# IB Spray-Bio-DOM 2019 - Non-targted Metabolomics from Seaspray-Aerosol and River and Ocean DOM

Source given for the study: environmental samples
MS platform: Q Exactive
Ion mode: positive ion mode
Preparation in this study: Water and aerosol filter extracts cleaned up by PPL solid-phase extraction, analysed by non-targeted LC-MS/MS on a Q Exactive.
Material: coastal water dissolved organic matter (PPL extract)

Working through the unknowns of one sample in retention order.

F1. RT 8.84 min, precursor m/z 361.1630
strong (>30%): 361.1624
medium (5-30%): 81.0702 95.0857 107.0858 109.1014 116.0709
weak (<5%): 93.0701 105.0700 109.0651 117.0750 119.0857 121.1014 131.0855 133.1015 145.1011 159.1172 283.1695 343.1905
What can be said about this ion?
The ion is C18H26NaO6+. Another ion of the same compound would help confirm this.
Fragment ions: 361.1624: precursor; 159.1172: C12H15+; 145.1011: C11H13+; 131.0855: C10H11+; 121.1014: C9H13+; 119.0857: C9H11+; 109.1014: C8H13+; 109.0651: C7H9O+; 107.0858: C8H11+; 105.0700: C8H9+; 95.0857: C7H11+; 93.0701: C7H9+; 81.0702: C6H9+

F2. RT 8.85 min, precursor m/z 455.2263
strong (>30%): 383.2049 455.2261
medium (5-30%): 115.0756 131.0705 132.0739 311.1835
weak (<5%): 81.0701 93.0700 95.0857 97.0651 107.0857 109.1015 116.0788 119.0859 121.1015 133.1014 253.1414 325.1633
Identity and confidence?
Best ion formula, uncertain: C21H36NaO9+.
Fragment ions: 455.2261: precursor; 383.2049: C18H32NaO7+; 325.1633: C15H26NaO6+; 311.1835: C15H28NaO5+; 253.1414: C12H22NaO4+; 131.0705: C6H11O3+; 121.1015: C9H13+; 119.0859: C9H11+; 115.0756: C6H11O2+; 109.1015: C8H13+; 107.0857: C8H11+; 97.0651: C6H9O+; 95.0857: C7H11+; 93.0700: C7H9+; 81.0701: C6H9+

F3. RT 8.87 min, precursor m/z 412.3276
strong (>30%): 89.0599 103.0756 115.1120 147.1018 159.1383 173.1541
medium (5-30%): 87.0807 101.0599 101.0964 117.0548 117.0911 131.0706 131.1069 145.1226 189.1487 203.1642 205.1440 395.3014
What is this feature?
Likely formula C20H42O7 ([M+NH4]+, ion C20H46NO7+). Likely class: Organooxygen compounds.
Fragment ions: 395.3014: C20H43O7+; 205.1440: C10H21O4+; 203.1642: C11H23O3+; 189.1487: C10H21O3+; 173.1541: C10H21O2+; 159.1383: C9H19O2+; 147.1018: C7H15O3+; 145.1226: C8H17O2+; 131.1069: C7H15O2+; 131.0706: C6H11O3+; 117.0911: C6H13O2+; 117.0548: C5H9O3+; 115.1120: C7H15O+; 103.0756: C5H11O2+; 101.0964: C6H13O+; 101.0599: C5H9O2+; 89.0599: C4H9O2+; 87.0807: C5H11O+

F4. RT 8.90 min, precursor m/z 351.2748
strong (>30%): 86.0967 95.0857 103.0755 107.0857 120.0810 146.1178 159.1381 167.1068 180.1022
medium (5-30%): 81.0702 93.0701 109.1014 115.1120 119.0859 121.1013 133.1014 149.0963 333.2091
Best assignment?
Fragments with one fitting formula: 159.1381 C9H19O2+, 149.0963 C10H13O+, 146.1178 C7H16NO2+, 121.1013 C9H13+, 120.0810 C8H10N+, 119.0859 C9H11+, 115.1120 C7H15O+, 109.1014 C8H13+, 107.0857 C8H11+, 103.0755 C5H11O2+, 95.0857 C7H11+, 93.0701 C7H9+, 86.0967 C5H12N+, 81.0702 C6H9+. Often a marker: 120.0810 (phenylalanine immonium), 86.0967 (leucine or isoleucine immonium); isomers are possible.

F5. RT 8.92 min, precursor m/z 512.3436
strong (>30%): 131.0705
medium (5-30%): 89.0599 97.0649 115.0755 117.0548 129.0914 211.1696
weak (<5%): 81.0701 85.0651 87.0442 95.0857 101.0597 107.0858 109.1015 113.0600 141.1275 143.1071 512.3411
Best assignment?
Best ion formula, uncertain: C24H50NO10+. A better scan would help confirm this.
Fragment ions: 512.3411: precursor; 211.1696: C13H23O2+; 131.0705: C6H11O3+; 129.0914: C7H13O2+; 117.0548: C5H9O3+; 115.0755: C6H11O2+; 97.0649: C6H9O+; 95.0857: C7H11+; 89.0599: C4H9O2+
Candidates for C24H46O10 [M+NH4]+, with the chance of each: bis[2-[2-(2-butoxyethoxy)ethoxy]ethyl] butanedioate, CCCCOCCOCCOCCOC(=O)CCC(=O)OCCOCCOCCOCCCC 0.13; CCCCCCCCCCCCOC1CC(O)C(OC2OC(CO)C(O)C(O)C2O)C(CO)O1 0.08; CCCCCCCCCCC(C)OC1CC(O)C(OC2OC(CO)C(O)C(O)C2O)C(CO)O1 0.06; CCCCCCCCCCCCOC1OC(CO)C(OC2CC(O)C(O)C(CO)O2)C(O)C1O 0.05; CCCCCCCCCCCCOC1OC(CO)C(OC2OC(CO)C(O)C(O)C2O)CC1O 0.04; not listed 0.64

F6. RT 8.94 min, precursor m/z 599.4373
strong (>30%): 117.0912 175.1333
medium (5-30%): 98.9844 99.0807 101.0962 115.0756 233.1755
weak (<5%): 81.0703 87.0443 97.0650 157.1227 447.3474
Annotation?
[M+H]+ of C30H62O11; best candidate, uncertain: PPG (10), CC(O)COC(C)COC(C)COC(C)COC(C)COC(C)COC(C)COC(C)COC(C)COC(C)CO.
Fragment ions: 233.1755: C12H25O4+; 175.1333: C9H19O3+; 117.0912: C6H13O2+; 115.0756: C6H11O2+; 101.0962: C6H13O+; 99.0807: C6H11O+
Candidates for C30H62O11 [M+H]+, with the chance of each: PPG (10), CC(O)COC(C)COC(C)COC(C)COC(C)COC(C)COC(C)COC(C)COC(C)COC(C)CO 0.50; CC(O)COC(C)COC(C)COC(C)COC(C)COCC(C)OCC(C)OCC(C)OCC(C)OCC(C)O 0.09; not listed 0.41

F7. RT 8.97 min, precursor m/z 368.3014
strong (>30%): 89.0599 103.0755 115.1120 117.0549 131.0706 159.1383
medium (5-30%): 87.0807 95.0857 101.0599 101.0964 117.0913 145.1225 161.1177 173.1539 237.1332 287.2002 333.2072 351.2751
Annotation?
Likely formula C18H38O6 ([M+NH4]+, ion C18H42NO6+).
Fragment ions: 351.2751: C18H39O6+; 173.1539: C10H21O2+; 161.1177: C8H17O3+; 159.1383: C9H19O2+; 145.1225: C8H17O2+; 131.0706: C6H11O3+; 117.0913: C6H13O2+; 117.0549: C5H9O3+; 115.1120: C7H15O+; 103.0755: C5H11O2+; 101.0964: C6H13O+; 101.0599: C5H9O2+; 95.0857: C7H11+; 89.0599: C4H9O2+; 87.0807: C5H11O+

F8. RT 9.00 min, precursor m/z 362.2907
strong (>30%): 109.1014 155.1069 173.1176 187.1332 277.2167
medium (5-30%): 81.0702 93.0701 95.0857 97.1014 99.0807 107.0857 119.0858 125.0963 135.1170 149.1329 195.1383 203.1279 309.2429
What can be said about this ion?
Likely formula C19H36O5 ([M+NH4]+, ion C19H40NO5+). Likely class: Fatty Acyls.
Fragment ions: 309.2429: C19H33O3+; 277.2167: C18H29O2+; 203.1279: C10H19O4+; 195.1383: C12H19O2+; 187.1332: C10H19O3+; 173.1176: C9H17O3+; 155.1069: C9H15O2+; 149.1329: C11H17+; 135.1170: C10H15+; 125.0963: C8H13O+; 119.0858: C9H11+; 109.1014: C8H13+; 107.0857: C8H11+; 99.0807: C6H11O+; 97.1014: C7H13+; 95.0857: C7H11+; 93.0701: C7H9+; 81.0702: C6H9+
